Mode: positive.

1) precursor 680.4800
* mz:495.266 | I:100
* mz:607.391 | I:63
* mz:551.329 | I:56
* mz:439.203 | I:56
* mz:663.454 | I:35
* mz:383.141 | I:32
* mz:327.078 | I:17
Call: [M+NH4]+ of C42H63O4P, probably Tris(2,4-di-tert-butylphenyl)phosphate, CC(C)(C)c1ccc(OP(=O)(Oc2ccc(C(C)(C)C)cc2C(C)(C)C)Oc2ccc(C(C)(C)C)cc2C(C)(C)C)c(C(C)(C)C)c1. Class: Organic phosphoric acids and derivatives. RT = 720 s.
Candidates for C42H63O4P [M+NH4]+, with the chance of each: Tris(2,4-di-tert-butylphenyl)phosphate, CC(C)(C)c1ccc(OP(=O)(Oc2ccc(C(C)(C)C)cc2C(C)(C)C)Oc2ccc(C(C)(C)C)cc2C(C)(C)C)c(C(C)(C)C)c1 0.84; other 0.16
Peak assignments: 663.454 = C42H64O4P+; 607.391 = C38H56O4P+; 551.329 = C34H48O4P+; 495.266 = C30H40O4P+; 439.203 = C26H32O4P+; 383.141 = C22H24O4P+; 327.078 = C18H16O4P+

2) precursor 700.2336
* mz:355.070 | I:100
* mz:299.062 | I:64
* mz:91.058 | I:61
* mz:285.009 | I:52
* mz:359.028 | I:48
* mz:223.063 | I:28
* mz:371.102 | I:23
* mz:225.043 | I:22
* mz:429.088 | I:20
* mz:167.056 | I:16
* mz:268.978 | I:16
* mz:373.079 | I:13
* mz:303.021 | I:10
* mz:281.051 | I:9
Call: Likely siloxane background ion. RT = 721 s

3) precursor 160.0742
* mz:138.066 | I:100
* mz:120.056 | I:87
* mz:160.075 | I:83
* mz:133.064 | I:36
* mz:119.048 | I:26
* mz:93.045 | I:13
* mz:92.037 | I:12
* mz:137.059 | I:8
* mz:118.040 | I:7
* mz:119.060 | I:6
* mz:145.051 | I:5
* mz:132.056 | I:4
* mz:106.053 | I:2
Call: Losses from the precursor: HCN to 133.064. By mass alone: 145.051 C7H5N4+, 120.056 C6H6N3+, 119.060 C7H7N2+, 118.040 C6H4N3+, 93.045 C5H5N2+. RT = 723 s

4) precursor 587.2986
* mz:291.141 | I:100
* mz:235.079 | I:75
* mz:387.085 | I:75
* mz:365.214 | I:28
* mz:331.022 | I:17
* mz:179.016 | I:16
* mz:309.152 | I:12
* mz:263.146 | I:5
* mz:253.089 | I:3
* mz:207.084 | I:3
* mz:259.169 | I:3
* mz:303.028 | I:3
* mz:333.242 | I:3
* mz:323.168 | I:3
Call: Ion formula probably C30H52O5PS2+. RT = 724 s.
Peak assignments: 387.085 = C17H24O4PS2+; 331.022 = C13H16O4PS2+; 291.141 = C17H23O2S+; 263.146 = C16H23OS+; 235.079 = C13H15O2S+; 179.016 = C9H7O2S+

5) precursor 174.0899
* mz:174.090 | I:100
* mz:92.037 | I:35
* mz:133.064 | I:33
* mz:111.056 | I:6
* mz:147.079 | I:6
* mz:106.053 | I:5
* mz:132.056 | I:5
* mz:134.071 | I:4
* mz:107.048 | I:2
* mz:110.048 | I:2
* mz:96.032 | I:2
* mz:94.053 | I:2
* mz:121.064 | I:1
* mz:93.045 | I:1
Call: Losses from the precursor: HCN to 147.079. By mass alone: 134.071 C7H8N3+, 132.056 C7H6N3+. RT = 732 s

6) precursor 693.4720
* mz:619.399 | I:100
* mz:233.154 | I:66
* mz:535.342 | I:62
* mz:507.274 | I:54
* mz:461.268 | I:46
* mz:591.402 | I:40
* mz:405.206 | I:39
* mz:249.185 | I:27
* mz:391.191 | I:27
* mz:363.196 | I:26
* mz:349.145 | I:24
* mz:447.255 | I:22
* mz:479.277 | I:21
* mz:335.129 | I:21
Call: Candidate ion formulas, none certain: C43H65O7+, score 0.66. If right, neutral C43H64O7, [M+H]+. If C43H65O7+: fragments: 619.399 C39H55O6+, 535.342 C34H47O5+, 507.274 C31H39O6+, 461.268 C30H37O4+, 447.255 C29H35O4+, 405.206 C26H29O4+, 391.191 C25H27O4+, 363.196 C24H27O3+, 349.145 C22H21O4+, 335.129 C21H19O4+, 249.185 C16H25O2+, 233.154 C15H21O2+. RT = 739 s

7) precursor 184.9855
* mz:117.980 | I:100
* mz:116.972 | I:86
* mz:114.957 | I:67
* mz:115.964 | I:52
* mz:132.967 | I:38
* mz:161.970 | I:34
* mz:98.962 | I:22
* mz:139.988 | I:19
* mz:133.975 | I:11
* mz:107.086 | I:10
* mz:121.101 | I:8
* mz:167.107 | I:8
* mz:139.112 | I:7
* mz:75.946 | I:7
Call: Likely inorganic or metal-containing ion. RT = 747 s

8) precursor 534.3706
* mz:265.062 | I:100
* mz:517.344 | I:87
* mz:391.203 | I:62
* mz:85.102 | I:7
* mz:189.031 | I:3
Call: Ion formula probably C31H53NO4P+. Class: Organic phosphoric acids and derivatives. RT = 751 s.
Peak assignments: 517.344 = C31H50O4P+; 391.203 = C22H32O4P+; 265.062 = C13H14O4P+; 85.102 = C6H13+

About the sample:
Species named by the depositors: Lingulodinium
Mass spectrometer: Q Exactive
Method: positive mode
Material: sea spray aerosol (PPL extracted)
Setting: coastal pier, red tide bloom
Study: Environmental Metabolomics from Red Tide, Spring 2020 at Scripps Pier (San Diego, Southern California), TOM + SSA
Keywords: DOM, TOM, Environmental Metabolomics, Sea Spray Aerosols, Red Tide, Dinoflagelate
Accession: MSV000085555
